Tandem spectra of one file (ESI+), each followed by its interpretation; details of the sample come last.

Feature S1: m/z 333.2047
333.205 100 C18H30NaO4+ precursor
161.096 10 C11H13O+
95.085 9 C7H11+
93.070 9 C7H9+
107.085 8 C8H11+
163.111 8 C11H15O+
81.070 7 C6H9+
99.044 7 C5H7O2+
145.101 6 C11H13+
315.195 6
133.101 6 C10H13+
149.096 6 C10H13O+
195.100 5 C9H16NaO3+
109.102 5 C8H13+
147.118 5 C11H15+
119.086 5 C9H11+
189.128 5 C13H17O+
71.050 4 C4H7O+
85.065 4 C5H9O+
135.081 4 C9H11O+
105.070 4 C8H9+
159.117 4 C12H15+
109.065 4 C7H9O+
217.121 4 C12H18NaO2+
125.097 4 C8H13O+
123.081 4 C8H11O+
187.112 4
121.101 4
Interpretation: Best ion formula, uncertain: C18H30NaO4+. Confidence 0.59. Retention time: 5.0 min.

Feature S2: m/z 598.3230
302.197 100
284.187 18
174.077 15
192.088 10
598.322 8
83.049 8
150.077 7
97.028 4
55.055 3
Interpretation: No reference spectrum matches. Candidate ion formulas, none certain: C31H44N5O7+, score 0.32. Fragments with one fitting formula: 174.077 C8H8N5+, 150.077 C6H8N5+, 83.049 C5H7O+. Retention time: 5.0 min.

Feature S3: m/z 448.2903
152.057 100
227.128 52 C12H19O4+
413.254 39 C22H37O7+ loss of H2O + NH3
448.285 26
123.117 21 C9H15+
125.096 21 C8H13O+
430.284 20
245.137 20 C12H21O5+
189.112 16 C9H17O4+
81.070 15 C6H9+
187.133 14 C10H19O3+
83.086 12 C6H11+
95.085 12 C7H11+
109.101 11 C8H13+
97.101 10 C7H13+
107.086 9 C8H11+
133.101 9 C10H13+
243.159 9 C13H23O4+
79.054 6 C6H7+
147.118 5
153.041 5
412.289 5
93.070 5 C7H9+
135.080 5 C9H11O+
111.080 4 C7H11O+
67.055 4 C5H7+
141.127 4 C9H17O+
229.141 4
Interpretation: Composition C22H42NO8+; not identified further. A better scan would help confirm this. Confidence 0.97. Retention time: 5.1 min.

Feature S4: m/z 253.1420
253.141 100 C12H22NaO4+ precursor
57.070 60 C4H9+
81.070 19 C6H9+
133.101 18 C10H13+
95.086 16 C7H11+
109.101 15 C8H13+
235.168 14
93.070 13 C7H9+
69.070 12 C5H9+
123.081 10 C8H11O+
107.085 10 C8H11+
67.054 10 C5H7+
119.085 9 C9H11+
105.070 8 C8H9+
151.112 8 C10H15O+
71.086 8 C5H11+
97.065 7 C6H9O+
99.080 7 C6H11O+
79.054 7 C6H7+
121.101 7
137.096 7 C9H13O+
147.116 6 C11H15+
211.169 6
83.085 6 C6H11+
169.086 6 C9H13O3+ loss of C3H9NaO
97.101 6 C7H13+
123.116 6 C9H15+
125.096 6 C8H13O+
Interpretation: Best ion formula, uncertain: C12H22NaO4+. Confidence 0.78. Retention time: 5.0 min.

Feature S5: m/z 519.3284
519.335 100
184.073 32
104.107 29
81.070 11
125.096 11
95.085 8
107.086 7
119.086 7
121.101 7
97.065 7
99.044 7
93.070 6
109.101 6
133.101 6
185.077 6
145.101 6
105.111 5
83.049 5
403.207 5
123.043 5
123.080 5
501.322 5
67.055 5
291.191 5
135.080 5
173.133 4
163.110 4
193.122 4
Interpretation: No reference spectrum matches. No confident formula. Fragments with one fitting formula: 145.101 C11H13+, 135.080 C9H11O+, 133.101 C10H13+, 125.096 C8H13O+, 123.080 C8H11O+, 123.043 C7H7O2+, 119.086 C9H11+, 109.101 C8H13+, 107.086 C8H11+, 104.107 C5H14NO+, 99.044 C5H7O2+, 97.065 C6H9O+, 95.085 C7H11+, 93.070 C7H9+, 83.049 C5H7O+, 81.070 C6H9+, 67.055 C5H7+. Retention time: 5.0 min.

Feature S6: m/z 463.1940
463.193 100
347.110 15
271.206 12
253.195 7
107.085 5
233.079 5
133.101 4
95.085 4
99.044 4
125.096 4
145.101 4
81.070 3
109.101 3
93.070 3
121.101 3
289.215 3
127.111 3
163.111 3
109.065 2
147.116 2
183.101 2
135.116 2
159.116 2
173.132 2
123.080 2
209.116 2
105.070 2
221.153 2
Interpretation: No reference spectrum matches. Candidate ion formulas, none certain: C22H32NaO9+, score 0.24; C28H31O4S+, score 0.10. Fragments with one fitting formula: 173.132 C13H17+, 163.111 C11H15O+, 159.116 C12H15+, 147.116 C11H15+, 145.101 C11H13+, 135.116 C10H15+, 133.101 C10H13+, 127.111 C8H15O+, 125.096 C8H13O+, 109.101 C8H13+, 109.065 C7H9O+, 107.085 C8H11+, 105.070 C8H9+, 99.044 C5H7O2+, 95.085 C7H11+, 93.070 C7H9+, 81.070 C6H9+. Retention time: 5.1 min.

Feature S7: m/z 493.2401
493.239 100 C24H38NaO9+ precursor
249.110 76 C12H18NaO4+
305.136 29 C15H22NaO5+
125.096 9 C8H13O+
97.101 6 C7H13+
189.112 5 C9H17O4+
267.120 5 C12H20NaO5+
107.085 5 C8H11+
227.128 4 C12H19O4+
163.112 4 C11H15O+
245.137 4
211.094 3
81.070 3
95.086 3
135.117 3
93.070 2
121.101 2
67.055 2
149.096 2
109.065 2
109.102 2
171.101 2
99.044 2
83.086 2
79.055 2
153.091 2
55.055 2
135.081 2
Interpretation: Likely formula C24H38O9 ([M+Na]+, ion C24H38NaO9+). Confidence 0.85. Retention time: 5.0 min.

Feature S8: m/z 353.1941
353.192 100 C17H30NaO6+ precursor
81.070 11 C6H9+
109.101 9 C8H13+
335.219 9
95.086 9 C7H11+
67.055 7 C5H7+
107.085 6 C8H11+
93.070 5 C7H9+
69.070 5 C5H9+
121.101 4
261.221 4
135.116 4 C10H15+
71.086 4 C5H11+
119.086 4 C9H11+
209.116 3 C12H17O3+
125.096 3 C8H13O+
79.054 3 C6H7+
83.086 3 C6H11+
133.101 3 C10H13+
97.101 3 C7H13+
97.065 3 C6H9O+
149.133 3 C11H17+
163.111 3 C11H15O+
145.101 3 C11H13+
111.080 3 C7H11O+
55.055 3 C4H7+
99.080 3 C6H11O+
105.070 3 C8H9+
Interpretation: Best ion formula, uncertain: C17H30NaO6+. This ion alone may not settle the call. Confidence 0.70. Retention time: 5.1 min.

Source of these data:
Source given for the study: environmental samples
Acquired on: Q Exactive
Preparation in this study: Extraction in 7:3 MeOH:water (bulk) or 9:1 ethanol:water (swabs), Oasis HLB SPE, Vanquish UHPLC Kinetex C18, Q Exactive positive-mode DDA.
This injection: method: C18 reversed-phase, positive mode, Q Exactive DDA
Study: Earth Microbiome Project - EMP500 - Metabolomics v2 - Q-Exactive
